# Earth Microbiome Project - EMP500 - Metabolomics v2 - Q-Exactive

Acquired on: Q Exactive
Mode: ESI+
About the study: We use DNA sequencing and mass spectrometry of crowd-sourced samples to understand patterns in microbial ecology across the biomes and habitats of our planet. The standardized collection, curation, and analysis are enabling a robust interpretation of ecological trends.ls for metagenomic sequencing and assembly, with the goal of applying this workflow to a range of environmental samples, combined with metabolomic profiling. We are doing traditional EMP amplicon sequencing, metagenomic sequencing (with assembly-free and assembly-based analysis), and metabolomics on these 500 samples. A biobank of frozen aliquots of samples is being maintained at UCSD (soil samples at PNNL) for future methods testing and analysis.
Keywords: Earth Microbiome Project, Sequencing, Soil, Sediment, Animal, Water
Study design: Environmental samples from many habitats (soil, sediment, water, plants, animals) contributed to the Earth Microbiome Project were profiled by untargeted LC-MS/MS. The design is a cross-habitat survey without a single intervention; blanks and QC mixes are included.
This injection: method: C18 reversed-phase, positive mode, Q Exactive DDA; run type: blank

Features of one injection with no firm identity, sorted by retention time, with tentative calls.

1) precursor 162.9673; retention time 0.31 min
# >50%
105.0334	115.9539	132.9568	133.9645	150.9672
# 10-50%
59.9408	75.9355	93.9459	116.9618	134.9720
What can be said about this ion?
Likely inorganic or metal-containing ion.

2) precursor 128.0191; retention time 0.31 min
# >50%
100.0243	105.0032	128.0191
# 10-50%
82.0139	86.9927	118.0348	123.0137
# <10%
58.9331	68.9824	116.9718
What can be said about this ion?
Likely magnesium adduct ion: MgC3H6NO3+.

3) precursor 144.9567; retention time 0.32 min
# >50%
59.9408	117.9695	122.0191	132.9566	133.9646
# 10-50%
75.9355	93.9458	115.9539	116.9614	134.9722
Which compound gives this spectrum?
Likely inorganic or metal-containing ion.

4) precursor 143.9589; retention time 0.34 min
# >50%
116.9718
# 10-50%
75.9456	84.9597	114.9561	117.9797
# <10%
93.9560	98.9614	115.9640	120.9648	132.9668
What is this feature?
Likely inorganic or metal-containing ion.

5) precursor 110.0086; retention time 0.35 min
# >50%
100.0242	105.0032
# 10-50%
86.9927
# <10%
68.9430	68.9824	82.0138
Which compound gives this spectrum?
Likely magnesium adduct ion: MgC3H4NO2+.

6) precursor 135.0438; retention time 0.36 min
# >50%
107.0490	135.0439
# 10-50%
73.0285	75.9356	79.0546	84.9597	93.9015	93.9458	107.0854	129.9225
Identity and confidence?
Tentative composition C8H7O2+. This scan alone may not settle the call.

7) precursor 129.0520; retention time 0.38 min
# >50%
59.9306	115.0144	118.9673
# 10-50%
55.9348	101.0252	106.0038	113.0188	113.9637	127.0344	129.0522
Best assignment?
Tentative composition C4H10NaO3+. This spectrum alone may not be enough to confirm it. Some main peaks are unassigned, so the spectrum may be mixed.

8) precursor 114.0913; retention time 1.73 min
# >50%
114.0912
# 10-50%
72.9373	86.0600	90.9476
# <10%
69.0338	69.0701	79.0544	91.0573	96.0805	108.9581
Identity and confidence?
Tentative composition C6H12NO+.

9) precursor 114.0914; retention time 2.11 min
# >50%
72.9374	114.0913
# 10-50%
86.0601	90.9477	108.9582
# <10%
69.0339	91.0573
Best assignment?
Tentative composition C6H12NO+.

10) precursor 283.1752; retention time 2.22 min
# >50%
89.0597 [C4H9O2+ (*CCOCCO)]
# 10-50%
133.0858 [C6H13O3+ (*CCOCCOCCO)]	283.1744 [precursor]
# <10%
107.0701 [C4H11O3+ (*OCCOCCO)]	138.1810	177.1115 [C8H17O4+ (*CCOCCOCCOCCO)]
Which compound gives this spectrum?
[M+H]+ of C12H26O7, probably Hexaethylene glycol, OCCOCCOCCOCCOCCOCCO. Class: Organooxygen compounds.
Chance of each structure for C12H26O7 [M+H]+: Hexaethylene glycol, OCCOCCOCCOCCOCCOCCO: 0.83; none of these: 0.17

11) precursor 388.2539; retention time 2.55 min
# >50%
89.0596 [C4H9O2+ (*CCOCCO)]	133.0861 [C6H13O3+ (*CCOCCOCCO)]
# 10-50%
177.1119 [C8H17O4+ (*CCOCCOCCOCCO)]	371.2282 [C16H35O9+ loss of NH3]
# <10%
73.0650 [C4H9O+]	113.9793	140.8743	250.0957	271.7635	326.1077
What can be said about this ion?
[M+NH4]+ of C16H34O9, probably Octaethylene glycol, OCCOCCOCCOCCOCCOCCOCCOCCO. Class: Organooxygen compounds.
Chance of each structure for C16H34O9 [M+NH4]+: Octaethylene glycol, OCCOCCOCCOCCOCCOCCOCCOCCO: 0.89; none of these: 0.11

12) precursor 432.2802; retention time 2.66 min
# >50%
89.0596 [C4H9O2+ (*CCOCCO)]	133.0856 [C6H13O3+ (*CCOCCOCCO)]
# 10-50%
177.1119 [C8H17O4+ (*CCOCCOCCOCCO)]	415.2549 [C18H39O10+ loss of NH3]
# <10%
87.0441 [C4H7O2+]	131.9132	139.0939	165.0442	221.1372 [C10H21O5+ (*CCOCCOCCOCCOCCO)]	296.0227
What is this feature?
[M+NH4]+ of C18H38O10, probably Nonaethylene glycol, OCCOCCOCCOCCOCCOCCOCCOCCOCCO. Class: Organooxygen compounds.
Chance of each structure for C18H38O10 [M+NH4]+: Nonaethylene glycol, OCCOCCOCCOCCOCCOCCOCCOCCOCCO: 0.87; none of these: 0.13

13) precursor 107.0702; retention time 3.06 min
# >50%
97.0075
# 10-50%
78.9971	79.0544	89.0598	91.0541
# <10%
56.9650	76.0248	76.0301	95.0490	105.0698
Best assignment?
C4H11O3+; most likely C4H10O3 as [M+H]+. No structure assigned. Some main peaks are unassigned, so the spectrum may be mixed.

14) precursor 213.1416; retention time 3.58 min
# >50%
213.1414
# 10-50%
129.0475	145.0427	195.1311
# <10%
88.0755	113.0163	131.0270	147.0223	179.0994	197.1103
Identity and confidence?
Losses from the precursor: H2O to 195.1311. No formula scored well. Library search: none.

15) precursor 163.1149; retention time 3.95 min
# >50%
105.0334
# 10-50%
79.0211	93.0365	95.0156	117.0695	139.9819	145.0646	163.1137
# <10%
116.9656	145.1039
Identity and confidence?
Tentative composition C8H19OS+. This spectrum alone may not be enough to confirm it. Some main peaks are unassigned, so the spectrum may be mixed.

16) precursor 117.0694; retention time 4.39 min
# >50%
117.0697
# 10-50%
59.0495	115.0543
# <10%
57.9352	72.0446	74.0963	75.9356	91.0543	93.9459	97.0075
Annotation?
Composition C9H9+; not identified further. This scan alone may not settle the call.

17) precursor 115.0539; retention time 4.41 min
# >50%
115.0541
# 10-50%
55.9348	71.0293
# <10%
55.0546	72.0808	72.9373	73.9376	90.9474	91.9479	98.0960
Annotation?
Likely inorganic or metal-containing ion. This scan alone may not settle the call.

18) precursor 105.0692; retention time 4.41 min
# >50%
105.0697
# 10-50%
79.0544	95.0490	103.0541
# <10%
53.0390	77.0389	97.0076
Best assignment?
Low-mass fragments fit 103.0541 C8H7+, 79.0544 C6H7+, 77.0389 C6H5+, 53.0390 C4H5+. No formula scored well. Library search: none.

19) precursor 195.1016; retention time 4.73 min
# >50%
57.0703 [C4H9+]	195.1015 [precursor]
# 10-50%
135.0437 [C8H7O2+ loss of C3H8O]	136.0472	139.0390 [C7H7O3+ loss of C4H8]
# <10%
58.0655	64.9778	111.0440 [C6H7O2+ loss of C5H8O]	138.0659
Annotation?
Tentative composition C11H15O3+.

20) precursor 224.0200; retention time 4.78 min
# >50%
224.0197 [precursor]
# 10-50%
148.0214 [C8H6NS+ loss of C2H4OS]	162.0369 [C9H8NS+ loss of CH2OS]	166.9859 [C7H5NS2+•]	167.9937 [C7H6NS2+ (*Sc1nc2ccccc2s1)]	182.0094 [C8H8NS2+ loss of C2H2O]
# <10%
93.0699 [C7H9+]	121.9779	165.0543	181.0011 [C8H7NS2+•]
What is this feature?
[M+H]+ of C10H9NOS2, probably 1-(1,3-benzothiazol-2-ylsulfanyl)propan-2-one, CC(=O)CSc1nc2ccccc2s1. Class: Benzothiazoles.
Chance of each structure for C10H9NOS2 [M+H]+: 1-(1,3-benzothiazol-2-ylsulfanyl)propan-2-one, CC(=O)CSc1nc2ccccc2s1: 0.74; none of these: 0.26

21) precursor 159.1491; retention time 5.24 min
# >50%
57.0703 [C4H9+ (*CCCC)]	90.9766	103.0864 [C4H11N2O+ (*N(CCCC)N=O)]
# 10-50%
76.9331	100.0756 [C5H10NO+ loss of C3H9N]	117.9593	135.9697	159.1487 [precursor]
# <10%
55.9348	94.9433
What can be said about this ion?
[M+H]+ of C8H18N2O, probably N-Nitrosodibutylamine (NDBA), CCCCN(CCCC)N=O. Class: Organonitrogen compounds.
Chance of each structure for C8H18N2O [M+H]+: N-Nitrosodibutylamine (NDBA), CCCCN(CCCC)N=O: 0.72; N,N-bis(2-methylpropyl)nitrous amide, CC(C)CN(CC(C)C)N=O: 0.09; none of these: 0.19

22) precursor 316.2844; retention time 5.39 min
# >50%
87.0440 [C4H7O2+]	256.2632 [C16H34NO+ loss of C2H4O2]	316.2845 [precursor]
# 10-50%
88.0757 [C4H10NO+]
# <10%
70.0653 [C4H8N+]	102.0912 [C5H12NO+]	230.2478 [C14H32NO+ loss of C4H6O2]
Which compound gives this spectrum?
[M+H]+ of C18H37NO3; a weak lead is 2-[dodecyl(2-hydroxyethyl)amino]ethyl acetate, CCCCCCCCCCCCN(CCO)CCOC(C)=O or something close to it.
Chance of each structure for C18H37NO3 [M+H]+: 2-[dodecyl(2-hydroxyethyl)amino]ethyl acetate, CCCCCCCCCCCCN(CCO)CCOC(C)=O: 0.35; none of these: 0.65

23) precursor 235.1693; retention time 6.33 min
# >50%
235.1691 [precursor]
# 10-50%
57.0703 [C4H9+ (*C(C)(C)C)]	179.1065 [C11H15O2+ (*c1cc(C=O)cc(C(C)(C)C)c1O)]
# <10%
123.0440 [C7H7O2+]
What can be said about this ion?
[M+H]+ of C15H22O2, probably 3,5-Ditert-butyl-4-hydroxybenzaldehyde, CC(C)(C)c1cc(C=O)cc(C(C)(C)C)c1O.
Chance of each structure for C15H22O2 [M+H]+: 3,5-Ditert-butyl-4-hydroxybenzaldehyde, CC(C)(C)c1cc(C=O)cc(C(C)(C)C)c1O: 0.88; 3,5-Di-tert-butylsalicylaldehyde, CC(C)(C)c1cc(C=O)c(O)c(C(C)(C)C)c1: 0.06; none of these: 0.06

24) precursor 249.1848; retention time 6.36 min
# >50%
193.1221 [C12H17O2+ (*c1cc(C(C)=O)cc(C(C)(C)C)c1O)]	249.1847 [precursor]
# 10-50%
57.0703 [C4H9+ (*C(C)(C)C)]
# <10%
137.0597 [C8H9O2+]
Which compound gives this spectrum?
[M+H]+ of C16H24O2, probably 3',5'-Bis(tert-butyl)-4'-hydroxyacetophenone, CC(=O)c1cc(C(C)(C)C)c(O)c(C(C)(C)C)c1.
Chance of each structure for C16H24O2 [M+H]+: 3',5'-Bis(tert-butyl)-4'-hydroxyacetophenone, CC(=O)c1cc(C(C)(C)C)c(O)c(C(C)(C)C)c1: 0.76; 1-(3,5-ditert-butyl-2-hydroxyphenyl)ethanone, CC(=O)c1cc(C(C)(C)C)cc(C(C)(C)C)c1O: 0.03; 7-tert-butyl-2,2,8-trimethyl-3,4-dihydrochromen-6-ol, Cc1c2c(cc(O)c1C(C)(C)C)CCC(C)(C)O2: 0.03; none of these: 0.18

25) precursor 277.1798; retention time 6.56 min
# >50%
235.1692 [C15H23O2+ loss of C2H2O]	277.1797 [precursor]
# 10-50%
57.0704 [C4H9+]
# <10%
101.8788	179.1060 [C11H15O2+ loss of C6H10O]
Best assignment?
[M+H]+ of C17H24O3; a weak lead is (2,6-ditert-butyl-4-formylphenyl) acetate, CC(=O)Oc1c(C(C)(C)C)cc(C=O)cc1C(C)(C)C or something close to it.
Chance of each structure for C17H24O3 [M+H]+: (2,6-ditert-butyl-4-formylphenyl) acetate, CC(=O)Oc1c(C(C)(C)C)cc(C=O)cc1C(C)(C)C: 0.23; (2,4-ditert-butyl-6-formylphenyl) acetate, CC(=O)Oc1c(C=O)cc(C(C)(C)C)cc1C(C)(C)C: 0.05; (3,6-ditert-butyl-2-formylphenyl) acetate, CC(=O)Oc1c(C(C)(C)C)ccc(C(C)(C)C)c1C=O: 0.03; CC(=O)OC=C1C=C(C(C)(C)C)C(=O)C(C(C)(C)C)=C1: 0.03; none of these: 0.66

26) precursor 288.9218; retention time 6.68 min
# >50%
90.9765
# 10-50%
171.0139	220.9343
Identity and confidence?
Likely inorganic or metal-containing ion.

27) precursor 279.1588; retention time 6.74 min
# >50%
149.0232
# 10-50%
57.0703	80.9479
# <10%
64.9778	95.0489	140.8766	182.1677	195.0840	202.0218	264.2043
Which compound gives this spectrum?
Candidate ion formulas, none certain: C16H23O4+ (50% of fragment height). If right, neutral C16H22O4, [M+H]+. Assuming C16H23O4+: main product ions: 149.0232 C8H5O3+, 95.0489 C6H7O+, 57.0703 C4H9+. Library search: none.

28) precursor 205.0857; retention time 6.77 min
# >50%
149.0232 [C8H5O3+ (*C(=O)c1ccccc1C(=O)O)]
# 10-50%
57.0703 [C4H9+ (*CCCC)]	113.9635	131.9742
# <10%
72.9372	154.9904
What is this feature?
[M+H-H2O]+ of C12H14O4, probably Monobutyl phthalate, CCCCOC(=O)c1ccccc1C(=O)O. Class: Benzene and substituted derivatives.
Chance of each structure for C12H14O4 [M+H-H2O]+: Monobutyl phthalate, CCCCOC(=O)c1ccccc1C(=O)O: 0.74; none of these: 0.26

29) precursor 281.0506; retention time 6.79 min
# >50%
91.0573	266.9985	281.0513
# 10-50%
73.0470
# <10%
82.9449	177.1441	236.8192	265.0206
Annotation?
Likely siloxane background ion.

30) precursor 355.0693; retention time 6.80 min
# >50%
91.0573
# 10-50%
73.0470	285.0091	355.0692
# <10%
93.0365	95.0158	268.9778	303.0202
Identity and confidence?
Likely siloxane background ion.

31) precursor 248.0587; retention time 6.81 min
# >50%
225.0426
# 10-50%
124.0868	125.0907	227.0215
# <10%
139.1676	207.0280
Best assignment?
Likely siloxane background ion.

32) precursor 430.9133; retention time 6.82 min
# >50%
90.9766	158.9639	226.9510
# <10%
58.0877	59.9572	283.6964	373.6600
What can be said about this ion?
Likely salt cluster ion: C6H6O12Na7+.

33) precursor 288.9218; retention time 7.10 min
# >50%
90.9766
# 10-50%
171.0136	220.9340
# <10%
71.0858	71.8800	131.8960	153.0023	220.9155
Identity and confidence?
Likely inorganic or metal-containing ion.

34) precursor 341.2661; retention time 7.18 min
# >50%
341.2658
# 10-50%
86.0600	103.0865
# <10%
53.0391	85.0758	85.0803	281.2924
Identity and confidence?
Composition C18H38NaO4+; not identified further. Another ion of the same compound would help confirm this.
